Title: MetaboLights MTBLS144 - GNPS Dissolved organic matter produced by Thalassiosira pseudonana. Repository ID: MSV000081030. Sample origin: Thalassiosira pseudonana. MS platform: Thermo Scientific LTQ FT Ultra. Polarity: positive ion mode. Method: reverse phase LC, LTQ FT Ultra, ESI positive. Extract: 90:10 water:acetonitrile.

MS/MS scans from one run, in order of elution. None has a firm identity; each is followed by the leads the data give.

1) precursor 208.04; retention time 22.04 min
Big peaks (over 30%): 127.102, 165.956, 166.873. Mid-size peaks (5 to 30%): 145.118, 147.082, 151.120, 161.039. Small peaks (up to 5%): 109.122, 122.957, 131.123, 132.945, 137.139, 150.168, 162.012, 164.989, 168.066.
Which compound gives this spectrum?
Reads as inorganic or metal-containing ion. This scan alone may not settle the call. Estimated probability 0.68.

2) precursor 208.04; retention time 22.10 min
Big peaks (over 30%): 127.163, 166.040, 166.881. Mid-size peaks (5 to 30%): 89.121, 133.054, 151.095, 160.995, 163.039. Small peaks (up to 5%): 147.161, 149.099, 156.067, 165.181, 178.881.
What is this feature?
Reads as inorganic or metal-containing ion. This scan alone may not settle the call. Estimated probability 0.75.

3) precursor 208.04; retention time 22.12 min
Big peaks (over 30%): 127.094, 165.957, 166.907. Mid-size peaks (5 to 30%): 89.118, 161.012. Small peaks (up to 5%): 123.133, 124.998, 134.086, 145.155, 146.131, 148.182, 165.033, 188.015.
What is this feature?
Reads as inorganic or metal-containing ion. This scan alone may not settle the call. Estimated probability 0.69.

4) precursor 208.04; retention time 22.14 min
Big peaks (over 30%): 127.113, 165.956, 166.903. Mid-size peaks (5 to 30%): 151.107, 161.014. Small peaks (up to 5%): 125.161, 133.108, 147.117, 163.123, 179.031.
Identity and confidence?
Reads as inorganic or metal-containing ion. This scan alone may not settle the call. Estimated probability 0.78.

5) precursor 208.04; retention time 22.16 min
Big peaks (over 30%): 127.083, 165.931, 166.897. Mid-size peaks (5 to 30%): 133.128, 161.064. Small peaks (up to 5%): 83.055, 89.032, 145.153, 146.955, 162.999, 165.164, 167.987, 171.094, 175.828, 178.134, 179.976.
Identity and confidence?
Reads as inorganic or metal-containing ion. Estimated probability 0.80.

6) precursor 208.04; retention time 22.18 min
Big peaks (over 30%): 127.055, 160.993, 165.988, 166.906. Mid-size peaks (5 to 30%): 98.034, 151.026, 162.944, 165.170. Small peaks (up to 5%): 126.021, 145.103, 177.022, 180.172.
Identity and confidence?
Reads as inorganic or metal-containing ion. This scan alone may not settle the call. Estimated probability 0.78.

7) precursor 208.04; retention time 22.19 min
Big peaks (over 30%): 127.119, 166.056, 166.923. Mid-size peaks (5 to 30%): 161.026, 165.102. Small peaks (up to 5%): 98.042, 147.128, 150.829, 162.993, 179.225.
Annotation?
Reads as inorganic or metal-containing ion. This scan alone may not settle the call. Estimated probability 0.77.

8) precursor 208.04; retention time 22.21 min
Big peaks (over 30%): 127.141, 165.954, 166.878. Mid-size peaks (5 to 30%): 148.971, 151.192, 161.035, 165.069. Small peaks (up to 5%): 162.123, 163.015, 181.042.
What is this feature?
Reads as inorganic or metal-containing ion. This scan alone may not settle the call. Estimated probability 0.77.

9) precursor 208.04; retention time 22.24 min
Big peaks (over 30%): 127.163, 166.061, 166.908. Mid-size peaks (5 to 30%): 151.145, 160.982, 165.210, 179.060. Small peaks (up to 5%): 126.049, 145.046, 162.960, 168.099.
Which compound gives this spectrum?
Reads as inorganic or metal-containing ion. This scan alone may not settle the call. Estimated probability 0.70.

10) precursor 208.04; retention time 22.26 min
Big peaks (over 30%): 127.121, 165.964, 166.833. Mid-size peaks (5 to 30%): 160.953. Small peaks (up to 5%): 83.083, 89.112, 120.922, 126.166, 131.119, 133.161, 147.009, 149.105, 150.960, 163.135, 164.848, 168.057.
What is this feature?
Reads as inorganic or metal-containing ion. This scan alone may not settle the call. Estimated probability 0.78.

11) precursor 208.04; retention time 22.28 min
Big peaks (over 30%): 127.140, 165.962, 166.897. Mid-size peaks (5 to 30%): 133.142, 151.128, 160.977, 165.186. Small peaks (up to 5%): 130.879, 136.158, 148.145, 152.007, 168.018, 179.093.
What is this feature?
Reads as inorganic or metal-containing ion. Estimated probability 0.80.

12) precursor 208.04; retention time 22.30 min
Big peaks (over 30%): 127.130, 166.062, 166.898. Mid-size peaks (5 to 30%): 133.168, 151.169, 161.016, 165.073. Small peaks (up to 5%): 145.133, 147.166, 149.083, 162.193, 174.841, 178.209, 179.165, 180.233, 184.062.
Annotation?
Reads as inorganic or metal-containing ion. This scan alone may not settle the call. Estimated probability 0.78.

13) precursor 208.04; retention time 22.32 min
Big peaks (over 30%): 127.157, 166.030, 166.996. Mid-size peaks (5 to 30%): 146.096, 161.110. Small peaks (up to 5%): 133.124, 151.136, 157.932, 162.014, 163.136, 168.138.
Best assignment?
Reads as inorganic or metal-containing ion. This scan alone may not settle the call. Estimated probability 0.78.

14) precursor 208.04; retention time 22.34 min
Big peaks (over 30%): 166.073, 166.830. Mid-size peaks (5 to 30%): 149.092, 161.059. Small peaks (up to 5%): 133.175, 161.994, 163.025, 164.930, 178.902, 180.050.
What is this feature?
Reads as inorganic or metal-containing ion. This scan alone may not settle the call. Estimated probability 0.78.

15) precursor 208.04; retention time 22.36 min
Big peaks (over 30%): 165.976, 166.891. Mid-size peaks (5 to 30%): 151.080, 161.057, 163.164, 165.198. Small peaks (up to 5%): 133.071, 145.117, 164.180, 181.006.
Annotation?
Reads as inorganic or metal-containing ion. This scan alone may not settle the call. Estimated probability 0.78.

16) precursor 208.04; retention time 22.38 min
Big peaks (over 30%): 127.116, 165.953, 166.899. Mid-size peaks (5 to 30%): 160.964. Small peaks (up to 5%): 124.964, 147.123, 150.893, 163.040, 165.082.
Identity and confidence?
Reads as inorganic or metal-containing ion. This scan alone may not settle the call. Estimated probability 0.78.

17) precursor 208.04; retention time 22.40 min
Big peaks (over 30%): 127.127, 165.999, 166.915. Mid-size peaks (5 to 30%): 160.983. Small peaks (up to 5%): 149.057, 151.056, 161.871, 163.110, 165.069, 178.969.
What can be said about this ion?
Reads as inorganic or metal-containing ion. This scan alone may not settle the call. Estimated probability 0.76.

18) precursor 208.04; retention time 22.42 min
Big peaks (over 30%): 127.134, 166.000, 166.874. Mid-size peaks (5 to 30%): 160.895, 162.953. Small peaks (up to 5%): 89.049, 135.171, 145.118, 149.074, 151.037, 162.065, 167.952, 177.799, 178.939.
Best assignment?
Reads as inorganic or metal-containing ion. This scan alone may not settle the call. Estimated probability 0.76.

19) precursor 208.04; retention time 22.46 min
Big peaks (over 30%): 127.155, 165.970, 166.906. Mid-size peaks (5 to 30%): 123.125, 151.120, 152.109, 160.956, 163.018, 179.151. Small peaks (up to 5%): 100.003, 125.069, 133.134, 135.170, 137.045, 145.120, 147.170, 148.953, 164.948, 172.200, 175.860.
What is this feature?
Reads as inorganic or metal-containing ion. This scan alone may not settle the call. Estimated probability 0.76.
